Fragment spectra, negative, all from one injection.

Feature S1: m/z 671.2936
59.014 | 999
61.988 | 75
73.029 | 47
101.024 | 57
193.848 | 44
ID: By mass alone: 101.024 C4H5O3-, 59.014 C2H3O2-. No formula scored well. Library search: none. CE 27.5.

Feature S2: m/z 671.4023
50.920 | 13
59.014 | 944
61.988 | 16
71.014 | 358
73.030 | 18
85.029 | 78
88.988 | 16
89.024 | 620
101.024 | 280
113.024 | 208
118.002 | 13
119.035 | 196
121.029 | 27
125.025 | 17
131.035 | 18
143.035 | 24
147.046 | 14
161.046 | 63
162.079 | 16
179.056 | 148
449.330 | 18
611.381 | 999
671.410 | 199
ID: Ion formula probably C35H59O12-. CE 27.5.
Peaks: 59.014 C2H3O2-; 71.014 C3H3O2-; 85.029 C4H5O2-; 89.024 C3H5O3-; 101.024 C4H5O3-; 113.024 C5H5O3-; 119.035 C4H7O4-; 161.046 C6H9O5-; 179.056 C6H11O6-; 611.381 C33H55O10- loss of C2H4O2; 671.410 C35H59O12- precursor

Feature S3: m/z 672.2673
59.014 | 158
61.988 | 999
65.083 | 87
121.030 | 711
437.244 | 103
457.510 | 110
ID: By mass alone: 59.014 C2H3O2-. No formula scored well. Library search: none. CE 27.5.

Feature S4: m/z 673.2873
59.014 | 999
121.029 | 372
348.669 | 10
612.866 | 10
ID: Ion C35H45O13-, likely [M-H]- of C35H46O13; structure open. CE 27.5.
Possible structures for C33H42O11 [M+CH3COO]- (probability): Taxchinin A, C=C1C(O)CC(OC(C)=O)C2(C)C(OC(C)=O)C(OC(=O)c3ccccc3)C3=C(C)C(O)CC3(C(C)(C)O)C(OC(C)=O)C12: 0.10; other: 0.90
Peaks: 59.014 C2H3O2-; 121.029 C7H5O2-

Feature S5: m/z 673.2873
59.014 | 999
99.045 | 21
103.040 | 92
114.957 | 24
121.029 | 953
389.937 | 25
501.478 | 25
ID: Ion formula probably C35H45O13-. Class: Prenol lipids. CE 27.5.
Possible structures for C33H42O11 [M+CH3COO]- (probability): Taxchinin A, C=C1C(O)CC(OC(C)=O)C2(C)C(OC(C)=O)C(OC(=O)c3ccccc3)C3=C(C)C(O)CC3(C(C)(C)O)C(OC(C)=O)C12: 0.11; other: 0.89
Peaks: 59.014 C2H3O2-; 103.040 C4H7O3-; 121.029 C7H5O2-

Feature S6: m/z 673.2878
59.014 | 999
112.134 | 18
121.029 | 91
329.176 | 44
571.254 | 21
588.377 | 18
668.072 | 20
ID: Ion formula probably C35H45O13-. CE 27.5.
Peaks: 59.014 C2H3O2-; 121.029 C7H5O2-; 329.176 C20H25O4-

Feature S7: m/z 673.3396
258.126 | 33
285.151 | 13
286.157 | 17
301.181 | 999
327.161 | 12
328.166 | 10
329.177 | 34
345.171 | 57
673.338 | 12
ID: Ranked ion formulas (unconfirmed): C41H45N4O5-, score 0.25; C40H49O9-, score 0.16. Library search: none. CE 27.5.

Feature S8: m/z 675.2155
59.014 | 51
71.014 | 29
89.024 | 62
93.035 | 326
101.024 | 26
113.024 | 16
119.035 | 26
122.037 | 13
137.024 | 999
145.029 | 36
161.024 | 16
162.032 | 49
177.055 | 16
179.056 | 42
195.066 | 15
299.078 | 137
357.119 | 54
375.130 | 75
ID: Ion formula probably C29H39O18-. CE 27.5.
Peaks: 59.014 C2H3O2-; 89.024 C3H5O3-; 93.035 C6H5O-; 137.024 C7H5O3-; 179.056 C6H11O6-; 299.078 C13H15O8-; 357.119 C16H21O9-; 375.130 C16H23O10-

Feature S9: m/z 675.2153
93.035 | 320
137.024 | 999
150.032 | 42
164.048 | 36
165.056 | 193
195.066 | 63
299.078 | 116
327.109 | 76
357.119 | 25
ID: Ion formula probably C29H39O18-. CE 27.5.
Peaks: 93.035 C6H5O-; 137.024 C7H5O3-; 165.056 C9H9O3-; 195.066 C10H11O4-; 299.078 C13H15O8-; 327.109 C15H19O8-

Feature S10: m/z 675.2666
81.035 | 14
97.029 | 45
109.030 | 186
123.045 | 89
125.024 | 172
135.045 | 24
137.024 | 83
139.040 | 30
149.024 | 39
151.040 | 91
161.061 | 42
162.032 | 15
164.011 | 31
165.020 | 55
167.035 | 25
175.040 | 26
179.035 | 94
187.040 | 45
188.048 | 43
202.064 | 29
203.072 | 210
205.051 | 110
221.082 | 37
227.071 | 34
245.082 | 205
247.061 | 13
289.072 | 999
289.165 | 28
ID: Ranked ion formulas (unconfirmed): C34H43O14-, score 0.81; C35H39N4O10-, score 0.10. Top candidate: [M-H]- of C34H44O14. Assuming C34H43O14-: assigned ions: 289.072 C15H13O6-, 245.082 C14H13O4-, 205.051 C11H9O4-, 203.072 C12H11O3-, 187.040 C11H7O3-, 179.035 C9H7O4-, 165.020 C8H5O4-, 161.061 C10H9O2-, 151.040 C8H7O3-, 137.024 C7H5O3-, 125.024 C6H5O3-, 123.045 C7H7O2-, 109.030 C6H5O2-, 97.029 C5H5O2-. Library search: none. CE 27.5.

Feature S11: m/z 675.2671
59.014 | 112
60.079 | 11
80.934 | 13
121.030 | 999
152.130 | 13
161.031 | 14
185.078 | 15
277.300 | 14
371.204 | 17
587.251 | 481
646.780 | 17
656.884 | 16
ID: [M+HCOO]- of C33H42O12; a weak lead is CC(=O)OC1CC2(O)C(OC(=O)c3ccccc3)C3C4(OC(C)=O)COC4CC(O)C3(C)C(O)C(OC(C)=O)C(=C1C)C2(C)C or something close to it. Class: Prenol lipids. CE 27.5.
Possible structures for C33H42O12 [M+HCOO]- (probability): CC(=O)OC1CC2(O)C(OC(=O)c3ccccc3)C3C4(OC(C)=O)COC4CC(O)C3(C)C(O)C(OC(C)=O)C(=C1C)C2(C)C: 0.28; other: 0.72
Peaks: 59.014 C2H3O2-; 121.030 C7H5O2-; 587.251 C31H39O11- loss of C3H4O3

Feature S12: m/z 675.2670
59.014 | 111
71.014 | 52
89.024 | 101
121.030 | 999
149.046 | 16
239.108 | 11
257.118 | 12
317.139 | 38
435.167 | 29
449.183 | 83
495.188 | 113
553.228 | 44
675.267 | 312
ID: Ranked ion formulas (unconfirmed): C34H43O14-, score 0.54; C35H39N4O10-, score 0.38. Top candidate: [M-H]- of C34H44O14. Assuming C34H43O14-: fragments: 495.188 C24H31O11-, 449.183 C23H29O9-, 121.030 C7H5O2-, 89.024 C3H5O3-, 71.014 C3H3O2-, 59.014 C2H3O2-. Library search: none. CE 27.5.

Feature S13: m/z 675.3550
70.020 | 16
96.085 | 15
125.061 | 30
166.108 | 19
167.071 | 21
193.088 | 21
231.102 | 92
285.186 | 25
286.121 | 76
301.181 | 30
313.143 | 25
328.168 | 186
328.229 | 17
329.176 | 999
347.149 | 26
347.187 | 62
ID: Ranked ion formulas (unconfirmed): C41H47N4O5-, score 0.19. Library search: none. CE 27.5.

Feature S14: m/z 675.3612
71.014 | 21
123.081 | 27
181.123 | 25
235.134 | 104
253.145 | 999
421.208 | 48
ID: Ranked ion formulas (unconfirmed): C33H55O14-, score 0.39; C34H51N4O10-, score 0.12. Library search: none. CE 27.5.

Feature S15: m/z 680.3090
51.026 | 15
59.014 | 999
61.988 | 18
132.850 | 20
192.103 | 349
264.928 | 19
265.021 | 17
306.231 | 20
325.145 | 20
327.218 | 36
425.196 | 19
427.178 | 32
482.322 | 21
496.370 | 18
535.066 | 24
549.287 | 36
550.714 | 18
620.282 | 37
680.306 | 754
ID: By mass alone: 59.014 C2H3O2-. No formula scored well. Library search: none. CE 27.5.

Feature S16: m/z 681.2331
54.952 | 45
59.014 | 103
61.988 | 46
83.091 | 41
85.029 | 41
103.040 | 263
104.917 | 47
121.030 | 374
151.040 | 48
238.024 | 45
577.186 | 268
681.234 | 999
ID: By mass alone: 103.040 C4H7O3-, 85.029 C4H5O2-, 59.014 C2H3O2-. No formula scored well. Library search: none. CE 27.5.

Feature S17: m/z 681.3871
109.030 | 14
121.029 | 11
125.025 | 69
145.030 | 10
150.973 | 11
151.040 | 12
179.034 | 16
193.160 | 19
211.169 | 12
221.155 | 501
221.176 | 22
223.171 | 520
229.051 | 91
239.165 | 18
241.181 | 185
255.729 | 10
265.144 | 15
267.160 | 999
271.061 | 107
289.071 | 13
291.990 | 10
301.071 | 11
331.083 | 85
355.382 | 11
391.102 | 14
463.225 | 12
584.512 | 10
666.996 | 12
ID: By mass alone: 125.025 C6H5O3-. Ranked ion formulas (unconfirmed): C37H53N4O8-, score 0.14. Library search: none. CE 27.5.

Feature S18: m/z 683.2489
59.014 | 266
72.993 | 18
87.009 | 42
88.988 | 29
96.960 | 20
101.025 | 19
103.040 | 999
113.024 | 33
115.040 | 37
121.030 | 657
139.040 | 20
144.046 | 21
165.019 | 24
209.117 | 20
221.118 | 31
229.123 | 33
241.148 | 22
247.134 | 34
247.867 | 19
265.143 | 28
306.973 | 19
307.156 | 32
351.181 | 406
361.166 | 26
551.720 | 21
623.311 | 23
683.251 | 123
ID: By mass alone: 103.040 C4H7O3-, 59.014 C2H3O2-. Ranked ion formulas (unconfirmed): C39H39O11-, score 0.34. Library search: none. CE 27.5.

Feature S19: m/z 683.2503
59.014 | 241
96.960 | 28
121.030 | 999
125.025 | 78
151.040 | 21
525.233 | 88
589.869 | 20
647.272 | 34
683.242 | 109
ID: By mass alone: 125.025 C6H5O3-, 59.014 C2H3O2-. No formula scored well. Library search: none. CE 27.5.

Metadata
Study organism: Taxus wallichiana var. chinensis
Acquired on: Q Exactive
Title: Reference metabolome of Taxus wallichiana var. chinensis, several tissues, redundant spectra removed
